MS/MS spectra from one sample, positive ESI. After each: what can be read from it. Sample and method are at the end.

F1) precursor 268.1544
large [over 25%]	268.1544 [C14H22NO4+ precursor]
medium [5 to 25%]	250.1084
small [up to 5%]	74.0971 [C4H12N+], 180.1021 [C10H14NO2+], 194.0818 [C10H12NO3+], 208.1334 [C12H18NO2+], 222.0753, 222.1486 [C13H20NO2+], 223.1082, 250.1452 [C14H20NO3+]
Likely formula C14H21NO4 ([M+H]+, ion C14H22NO4+). Observed at 1.6 min.

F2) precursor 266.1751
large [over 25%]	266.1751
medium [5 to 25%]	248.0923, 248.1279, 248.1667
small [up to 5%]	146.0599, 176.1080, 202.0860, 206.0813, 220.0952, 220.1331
The ion is C15H24NO3+. Observed at 1.6 min.

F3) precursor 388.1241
large [over 25%]	74.0971 [C4H12N+]
medium [5 to 25%]	57.0704 [C4H9+], 76.9936, 138.0546 [C7H8NO2+], 146.9334, 229.1015, 289.0713 [C15H13O6+], 298.0933 [C13H16NO7+], 307.0797
Best ion formula, uncertain: C16H22NO10+. Another ion of the same compound would help confirm this. Observed at 1.6 min.

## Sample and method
Source given for the study: environmental samples
Acquired on: Q Exactive HF
Preparation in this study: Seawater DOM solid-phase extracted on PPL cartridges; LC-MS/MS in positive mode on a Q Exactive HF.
Setting: incubation experiment E1
Method: LC-MS/MS positive mode, Q Exactive HF
Extract: PPL solid-phase extraction
Material: seawater dissolved organic matter
Project: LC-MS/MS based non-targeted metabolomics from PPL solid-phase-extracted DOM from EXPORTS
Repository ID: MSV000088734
